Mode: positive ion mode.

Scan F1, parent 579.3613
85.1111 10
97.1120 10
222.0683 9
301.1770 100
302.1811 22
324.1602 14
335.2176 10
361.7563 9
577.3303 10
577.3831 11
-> Tentative composition C34H52NaO6+. This scan alone may not settle the call. tR 6.6 min.
Assigned peaks: 301.1770 C17H26NaO3+ | 335.2176 C18H32NaO4+

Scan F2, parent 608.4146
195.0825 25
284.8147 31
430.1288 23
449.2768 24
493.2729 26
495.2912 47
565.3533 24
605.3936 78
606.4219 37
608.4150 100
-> Tentative composition C34H58NO8+. tR 10.5 min.

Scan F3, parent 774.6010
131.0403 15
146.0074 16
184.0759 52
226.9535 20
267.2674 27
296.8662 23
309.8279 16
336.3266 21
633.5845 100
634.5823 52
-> The ion is C43H85NO8P+. tR 13.3 min.

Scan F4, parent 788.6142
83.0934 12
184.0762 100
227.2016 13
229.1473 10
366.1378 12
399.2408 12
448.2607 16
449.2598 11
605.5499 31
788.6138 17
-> Likely the lipid PC 36:1 (C44H86NO8P, [M+H]+). tR 7.3 min.
Assigned peaks: 184.0762 C12H10NO+ | 227.2016 C14H27O2+ | 229.1473 C15H19NO+• | 605.5499 C39H73O4+ | 788.6138 precursor

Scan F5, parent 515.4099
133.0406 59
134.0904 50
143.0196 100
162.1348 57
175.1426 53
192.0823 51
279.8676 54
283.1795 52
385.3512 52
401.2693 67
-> Tentative composition C33H55O4+. Much of the strong signal is not assigned to this ion. tR 7.7 min.

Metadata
Sample origin: Mus musculus
Mass spectrometer: maXis
Study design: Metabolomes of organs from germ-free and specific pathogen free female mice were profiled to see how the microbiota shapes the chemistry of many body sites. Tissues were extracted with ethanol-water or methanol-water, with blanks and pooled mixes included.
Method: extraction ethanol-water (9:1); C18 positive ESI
Extract: ethanol-water (9:1)
Health: healthy
Genotype: germ free
Sex: female
Study: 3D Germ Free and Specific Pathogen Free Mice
